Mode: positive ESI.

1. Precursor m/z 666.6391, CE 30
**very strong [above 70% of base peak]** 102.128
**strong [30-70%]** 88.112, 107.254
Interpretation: Composition C42H84NO4+; not identified further. A better scan would help confirm this. (p = 0.97). tR 1211 s.

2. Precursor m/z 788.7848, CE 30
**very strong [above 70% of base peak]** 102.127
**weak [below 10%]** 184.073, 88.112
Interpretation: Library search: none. Formula: undetermined. Small ions: 102.127 C6H16N+, 88.112 C5H14N+. tR 1212 s.

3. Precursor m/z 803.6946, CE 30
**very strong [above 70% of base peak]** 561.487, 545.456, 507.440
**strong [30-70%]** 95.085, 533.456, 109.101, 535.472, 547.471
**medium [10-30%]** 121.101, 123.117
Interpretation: Tentative composition C50H92NO6+. tR 1213 s.

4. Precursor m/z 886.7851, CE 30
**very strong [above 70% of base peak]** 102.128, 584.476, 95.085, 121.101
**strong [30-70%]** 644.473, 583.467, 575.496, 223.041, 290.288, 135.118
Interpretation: Tentative composition C56H104NO6+. tR 1213 s.

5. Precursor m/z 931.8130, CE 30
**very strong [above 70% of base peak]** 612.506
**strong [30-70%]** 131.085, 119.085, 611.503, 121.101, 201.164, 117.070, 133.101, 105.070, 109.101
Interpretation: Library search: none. Formula: undetermined. Small ions: 133.101 C10H13+, 131.085 C10H11+, 121.101 C9H13+, 119.085 C9H11+, 117.070 C9H9+, 109.101 C8H13+, 105.070 C8H9+. The spectrum may be mixed. tR 1211 s.

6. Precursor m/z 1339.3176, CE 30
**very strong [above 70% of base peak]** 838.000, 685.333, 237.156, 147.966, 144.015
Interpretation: Composition C88H172NO6+; not identified further. This ion alone may not settle the call. Much of the strong signal is not assigned to this ion. tR 1210 s.

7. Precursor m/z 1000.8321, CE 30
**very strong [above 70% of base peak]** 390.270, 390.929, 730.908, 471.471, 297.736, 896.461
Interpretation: Tentative composition C65H110NO6+. A better scan would help confirm this. Much of the strong signal is not assigned to this ion. tR 1213 s.

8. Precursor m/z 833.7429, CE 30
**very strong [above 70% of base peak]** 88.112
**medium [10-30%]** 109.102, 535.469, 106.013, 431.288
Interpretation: Tentative composition C52H98NO6+. The selected precursor is its M+1 isotope peak. (p = 0.83). tR 1213 s.

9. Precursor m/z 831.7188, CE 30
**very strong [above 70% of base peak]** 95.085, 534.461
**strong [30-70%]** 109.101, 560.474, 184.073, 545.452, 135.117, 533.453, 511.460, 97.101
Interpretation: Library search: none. Formula: undetermined. Small ions: 135.117 C10H15+, 109.101 C8H13+, 97.101 C7H13+, 95.085 C7H11+. tR 1212 s.

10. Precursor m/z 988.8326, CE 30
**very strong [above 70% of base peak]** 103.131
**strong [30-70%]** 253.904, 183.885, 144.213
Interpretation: Tentative composition C64H110NO6+. Much of the strong signal is not assigned to this ion. tR 1213 s.

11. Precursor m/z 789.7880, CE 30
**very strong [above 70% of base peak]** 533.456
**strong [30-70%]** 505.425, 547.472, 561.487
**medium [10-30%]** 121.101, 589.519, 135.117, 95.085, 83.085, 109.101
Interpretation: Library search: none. Formula: undetermined. Small ions: 135.117 C10H15+, 121.101 C9H13+, 109.101 C8H13+, 95.085 C7H11+, 83.085 C6H11+. tR 1213 s.

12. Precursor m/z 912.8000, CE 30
**very strong [above 70% of base peak]** 102.128
**strong [30-70%]** 575.503 [C37H67O4+]
**medium [10-30%]** 627.503, 601.525, 121.101 [C9H13+]
**weak [below 10%]** 285.222, 123.117 [C9H15+], 135.117 [C10H15+], 109.101 [C8H13+], 325.274 [C20H37O3+]
Interpretation: Tentative composition C58H106NO6+. (p = 0.77). tR 1212 s.

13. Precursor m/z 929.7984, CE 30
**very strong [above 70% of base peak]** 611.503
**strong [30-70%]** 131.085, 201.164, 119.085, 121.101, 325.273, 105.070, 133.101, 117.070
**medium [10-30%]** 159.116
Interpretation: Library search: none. Formula: undetermined. Small ions: 159.116 C12H15+, 133.101 C10H13+, 131.085 C10H11+, 121.101 C9H13+, 119.085 C9H11+, 117.070 C9H9+, 105.070 C8H9+. tR 1210 s.

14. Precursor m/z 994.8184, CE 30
**very strong [above 70% of base peak]** 310.310 [C20H40NO+]
**strong [30-70%]** 307.299 [C21H39O+], 658.552 [C38H77NO5P+]
**medium [10-30%]** 587.537 [C39H71O3+], 560.575 [C38H74NO+], 121.101 [C9H13+], 109.101 [C8H13+], 135.117 [C10H15+]
**weak [below 10%]** 123.117 [C9H15+], 107.086 [C8H11+]
Interpretation: C59H113NO8P+; most likely C59H112NO8P as [M+H]+. No structure assigned. (p = 0.72). tR 1211 s.
Candidates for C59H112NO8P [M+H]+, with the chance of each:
- CCCCCC=CCC=CCCCCCCCC(=O)OC(COCCCCCCCCCCC=CCCCCCC)COP(=O)(O)OCCNC(=O)CCCCCCCCCCCCCCCCC: 0.30
- not listed: 0.70

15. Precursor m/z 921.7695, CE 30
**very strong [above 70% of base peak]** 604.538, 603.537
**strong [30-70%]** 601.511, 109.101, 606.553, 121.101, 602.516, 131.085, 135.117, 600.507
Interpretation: Tentative composition C59H102NO6+. The selected precursor is its M+1 isotope peak. (p = 0.84) The spectrum may be mixed. tR 1211 s.

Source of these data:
Organism or sample type: Caenorhabditis elegans
Instrument: Thermo Orbitrap ID-X Tribrid
Material: whole worms (day 1 adults)
Genotype: wild type
Medium: NGM plates with OP50, 51 mM NaCl
Time: day 1 adult
Method: positive mode lipidomics, C18
This injection: sample source: C.Elegans tissue
Data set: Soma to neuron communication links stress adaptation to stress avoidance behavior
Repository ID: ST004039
